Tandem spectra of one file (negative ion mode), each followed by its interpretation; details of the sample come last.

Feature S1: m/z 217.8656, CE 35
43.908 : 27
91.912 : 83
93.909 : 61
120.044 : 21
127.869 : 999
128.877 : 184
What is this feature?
Reads as inorganic or metal-containing ion. (p = 0.80). Retention 2.4 min.

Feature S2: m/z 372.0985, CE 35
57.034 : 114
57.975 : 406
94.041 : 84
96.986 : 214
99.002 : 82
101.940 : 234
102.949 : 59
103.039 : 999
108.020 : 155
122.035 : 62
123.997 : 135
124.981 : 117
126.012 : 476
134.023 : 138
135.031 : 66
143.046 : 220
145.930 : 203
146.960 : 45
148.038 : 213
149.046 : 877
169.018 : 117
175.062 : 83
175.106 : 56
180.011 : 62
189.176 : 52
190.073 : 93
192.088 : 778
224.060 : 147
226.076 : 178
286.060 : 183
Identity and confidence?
[M-H]- of C13H19N5O6S; a weak lead is CC(N)C(NC(=O)C(=NOC(C)(C)C(=O)O)c1csc(N)n1)C(=O)O or something close to it. Class: Carboxylic acids and derivatives. (p = 0.52). Retention 5.2 min.
Possible structures for C13H19N5O6S [M-H]- (probability): CC(N)C(NC(=O)C(=NOC(C)(C)C(=O)O)c1csc(N)n1)C(=O)O (0.39); none of these (0.61)
Peak formulas, by exact mass: 57.034 = C3H5O-; 57.975 = CNS-; 94.041 = C4H4N3-; 96.986 = C3HN2S-; 99.002 = C3H3N2S-; 103.039 = C4H7O3-; 108.020 = C4H2N3O-; 122.035 = C5H4N3O-; 123.997 = C4H2N3S-; 124.981 = C4HN2OS-; 126.012 = C4H4N3S-; 135.031 = C5H3N4O-; 143.046 = C5H7N2O3-; 148.038 = C6H4N4O-•; 149.046 = C6H5N4O-; 169.018 = C5H5N4OS-; 175.062 = C8H7N4O-; 190.073 = C8H8N5O-; 192.088 = C8H10N5O-; 224.060 = C8H10N5OS-; 226.076 = C8H12N5OS-; 286.060 = C9H12N5O4S-

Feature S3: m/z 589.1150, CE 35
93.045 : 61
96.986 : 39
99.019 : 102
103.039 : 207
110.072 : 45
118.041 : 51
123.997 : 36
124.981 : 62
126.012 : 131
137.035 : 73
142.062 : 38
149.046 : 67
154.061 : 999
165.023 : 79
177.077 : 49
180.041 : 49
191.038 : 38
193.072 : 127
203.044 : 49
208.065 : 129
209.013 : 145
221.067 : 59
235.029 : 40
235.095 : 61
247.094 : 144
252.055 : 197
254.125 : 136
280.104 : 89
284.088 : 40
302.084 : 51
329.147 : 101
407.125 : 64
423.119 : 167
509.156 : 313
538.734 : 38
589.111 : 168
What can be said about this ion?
Best ion formula, uncertain: C19H23N7O13P-. What was isolated is the M+1 isotope of that ion. (p = 0.66). Retention 5.4 min.

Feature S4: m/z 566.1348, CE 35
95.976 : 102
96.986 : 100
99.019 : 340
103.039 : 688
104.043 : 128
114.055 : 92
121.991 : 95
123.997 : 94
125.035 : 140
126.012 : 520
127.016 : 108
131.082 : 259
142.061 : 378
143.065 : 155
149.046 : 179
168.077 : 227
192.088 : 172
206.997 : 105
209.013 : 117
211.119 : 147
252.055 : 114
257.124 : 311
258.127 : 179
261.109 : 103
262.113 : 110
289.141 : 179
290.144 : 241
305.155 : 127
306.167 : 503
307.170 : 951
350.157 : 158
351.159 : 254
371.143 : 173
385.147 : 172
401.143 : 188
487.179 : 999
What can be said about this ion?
No confident match or formula. Retention 5.5 min.

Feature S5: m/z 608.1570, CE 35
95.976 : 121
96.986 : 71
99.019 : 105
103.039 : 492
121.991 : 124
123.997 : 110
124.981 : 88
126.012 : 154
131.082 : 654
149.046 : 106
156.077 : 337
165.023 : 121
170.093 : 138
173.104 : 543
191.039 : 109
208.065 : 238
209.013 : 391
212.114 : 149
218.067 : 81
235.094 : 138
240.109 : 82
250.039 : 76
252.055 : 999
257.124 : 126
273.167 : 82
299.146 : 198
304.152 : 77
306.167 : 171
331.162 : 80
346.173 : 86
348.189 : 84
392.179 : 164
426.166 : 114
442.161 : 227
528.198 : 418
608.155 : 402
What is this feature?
Neutral losses: SO3 to 528.198. Retention 5.5 min.

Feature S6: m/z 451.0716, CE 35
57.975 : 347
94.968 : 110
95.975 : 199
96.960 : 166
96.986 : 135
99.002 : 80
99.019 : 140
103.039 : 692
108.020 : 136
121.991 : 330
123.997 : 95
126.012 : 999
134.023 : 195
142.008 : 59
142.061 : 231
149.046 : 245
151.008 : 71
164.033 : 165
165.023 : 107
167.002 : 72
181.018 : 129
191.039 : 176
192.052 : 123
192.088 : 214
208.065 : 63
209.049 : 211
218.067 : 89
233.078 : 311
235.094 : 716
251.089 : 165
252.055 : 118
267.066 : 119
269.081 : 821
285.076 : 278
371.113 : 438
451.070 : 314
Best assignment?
Neutral losses: SO3 to 371.113. Retention 5.6 min.

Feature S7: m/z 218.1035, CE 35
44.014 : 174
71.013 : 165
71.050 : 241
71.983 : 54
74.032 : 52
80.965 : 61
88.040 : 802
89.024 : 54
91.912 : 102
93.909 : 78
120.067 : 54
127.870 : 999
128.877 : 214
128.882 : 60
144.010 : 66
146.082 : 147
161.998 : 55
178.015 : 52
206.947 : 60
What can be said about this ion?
The ion is C9H16NO5-. Class: Organooxygen compounds. (p = 1.00). Retention 5.6 min.
Peak formulas, by exact mass: 44.014 = CH2NO-; 71.013 = C3H3O2-; 71.050 = C4H7O-; 88.040 = C3H6NO2-; 89.024 = C3H5O3-; 146.082 = C6H12NO3-

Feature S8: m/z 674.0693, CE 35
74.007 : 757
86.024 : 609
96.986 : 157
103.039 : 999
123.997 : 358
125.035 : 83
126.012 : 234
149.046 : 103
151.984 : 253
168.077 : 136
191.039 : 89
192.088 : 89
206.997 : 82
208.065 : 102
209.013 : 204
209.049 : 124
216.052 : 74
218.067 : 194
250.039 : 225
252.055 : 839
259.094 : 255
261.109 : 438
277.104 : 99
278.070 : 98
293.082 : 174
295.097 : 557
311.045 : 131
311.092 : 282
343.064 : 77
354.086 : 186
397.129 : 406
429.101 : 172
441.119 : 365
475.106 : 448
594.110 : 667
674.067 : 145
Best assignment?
Neutral losses: SO3 to 594.110. Retention 5.6 min.

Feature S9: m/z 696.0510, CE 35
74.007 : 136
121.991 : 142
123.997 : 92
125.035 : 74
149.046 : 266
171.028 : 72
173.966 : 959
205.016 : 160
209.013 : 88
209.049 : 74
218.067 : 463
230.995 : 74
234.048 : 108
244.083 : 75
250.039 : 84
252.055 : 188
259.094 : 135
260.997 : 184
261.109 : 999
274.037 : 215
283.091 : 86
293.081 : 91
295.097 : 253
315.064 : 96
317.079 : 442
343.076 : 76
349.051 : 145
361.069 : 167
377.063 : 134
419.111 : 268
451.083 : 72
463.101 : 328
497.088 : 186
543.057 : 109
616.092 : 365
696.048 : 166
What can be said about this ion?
Neutral losses: SO3 to 616.092. Retention 5.6 min.

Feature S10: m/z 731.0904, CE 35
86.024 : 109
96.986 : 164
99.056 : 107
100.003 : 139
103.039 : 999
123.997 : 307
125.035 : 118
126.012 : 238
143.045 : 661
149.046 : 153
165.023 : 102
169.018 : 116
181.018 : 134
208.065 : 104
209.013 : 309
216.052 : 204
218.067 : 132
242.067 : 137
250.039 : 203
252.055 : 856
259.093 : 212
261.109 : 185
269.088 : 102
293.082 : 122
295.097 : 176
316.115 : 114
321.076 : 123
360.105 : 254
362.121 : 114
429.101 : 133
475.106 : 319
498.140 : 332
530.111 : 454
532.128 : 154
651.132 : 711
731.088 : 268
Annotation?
Unknown. Retention 5.6 min.

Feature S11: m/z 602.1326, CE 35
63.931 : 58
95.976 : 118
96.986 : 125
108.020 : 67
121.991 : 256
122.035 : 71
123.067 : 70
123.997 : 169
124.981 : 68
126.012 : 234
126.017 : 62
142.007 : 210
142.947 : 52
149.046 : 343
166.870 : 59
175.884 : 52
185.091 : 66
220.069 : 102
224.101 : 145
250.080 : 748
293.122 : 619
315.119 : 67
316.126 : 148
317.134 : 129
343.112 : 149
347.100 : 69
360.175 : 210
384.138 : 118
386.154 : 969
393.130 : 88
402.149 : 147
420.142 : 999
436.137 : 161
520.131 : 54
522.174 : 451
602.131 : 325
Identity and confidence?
Neutral losses: SO3 to 522.174. Retention 5.6 min.

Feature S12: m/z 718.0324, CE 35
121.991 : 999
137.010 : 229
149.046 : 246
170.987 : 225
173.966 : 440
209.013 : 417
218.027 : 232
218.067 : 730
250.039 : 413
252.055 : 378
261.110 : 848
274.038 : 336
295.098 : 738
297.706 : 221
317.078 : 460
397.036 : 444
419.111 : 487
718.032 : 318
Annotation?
Unassigned. Retention 5.7 min.

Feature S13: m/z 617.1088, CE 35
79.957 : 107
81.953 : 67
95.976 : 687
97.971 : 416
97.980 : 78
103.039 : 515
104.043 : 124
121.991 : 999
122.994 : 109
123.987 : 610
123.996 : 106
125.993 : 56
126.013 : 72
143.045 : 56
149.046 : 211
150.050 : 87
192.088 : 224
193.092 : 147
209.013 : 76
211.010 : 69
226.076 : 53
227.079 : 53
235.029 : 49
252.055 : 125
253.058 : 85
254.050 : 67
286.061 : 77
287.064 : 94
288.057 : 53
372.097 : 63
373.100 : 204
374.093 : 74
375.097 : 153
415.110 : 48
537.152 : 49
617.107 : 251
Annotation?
No confident match or formula. Retention 5.7 min.

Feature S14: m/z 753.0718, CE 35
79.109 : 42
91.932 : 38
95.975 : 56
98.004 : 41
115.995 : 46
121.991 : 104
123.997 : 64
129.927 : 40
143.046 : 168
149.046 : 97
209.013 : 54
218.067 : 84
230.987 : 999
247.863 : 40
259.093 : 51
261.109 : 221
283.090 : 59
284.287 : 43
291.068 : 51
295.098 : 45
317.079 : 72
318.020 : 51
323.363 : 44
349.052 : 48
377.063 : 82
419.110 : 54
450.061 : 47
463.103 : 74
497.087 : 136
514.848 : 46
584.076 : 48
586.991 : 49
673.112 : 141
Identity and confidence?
Neutral losses: SO3 to 673.112. Retention 5.7 min.

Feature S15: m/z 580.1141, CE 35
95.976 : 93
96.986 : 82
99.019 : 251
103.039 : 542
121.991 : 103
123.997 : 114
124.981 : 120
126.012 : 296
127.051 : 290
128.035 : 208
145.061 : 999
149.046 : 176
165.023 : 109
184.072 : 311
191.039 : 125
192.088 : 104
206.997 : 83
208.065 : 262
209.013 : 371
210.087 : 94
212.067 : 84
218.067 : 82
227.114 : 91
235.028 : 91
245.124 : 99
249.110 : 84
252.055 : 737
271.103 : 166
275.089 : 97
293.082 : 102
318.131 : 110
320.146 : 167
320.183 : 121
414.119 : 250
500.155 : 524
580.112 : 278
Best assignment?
Neutral losses: SO3 to 500.155. Retention 5.7 min.

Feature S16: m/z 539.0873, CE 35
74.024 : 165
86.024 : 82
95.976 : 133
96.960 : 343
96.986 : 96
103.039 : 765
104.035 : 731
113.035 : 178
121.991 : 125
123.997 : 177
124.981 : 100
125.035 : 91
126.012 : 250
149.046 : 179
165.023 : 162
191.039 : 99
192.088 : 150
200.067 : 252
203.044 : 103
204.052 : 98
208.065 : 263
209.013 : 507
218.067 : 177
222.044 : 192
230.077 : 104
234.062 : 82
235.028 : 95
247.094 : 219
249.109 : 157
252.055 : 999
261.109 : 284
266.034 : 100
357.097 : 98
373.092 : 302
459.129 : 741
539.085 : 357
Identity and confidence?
Neutral losses: SO3 to 459.129. Retention 5.7 min.

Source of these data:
Organism or sample type: Homo sapiens
Mass spectrometer: Thermo Orbitrap Fusion Lumos Tribrid
Preparation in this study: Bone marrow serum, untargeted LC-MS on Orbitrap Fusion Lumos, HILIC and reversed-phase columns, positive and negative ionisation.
Treatment: CD19 CAR T cell therapy
Material: bone marrow serum
Method: reversed-phase negative
Time: day 28 after CAR T infusion
Clinical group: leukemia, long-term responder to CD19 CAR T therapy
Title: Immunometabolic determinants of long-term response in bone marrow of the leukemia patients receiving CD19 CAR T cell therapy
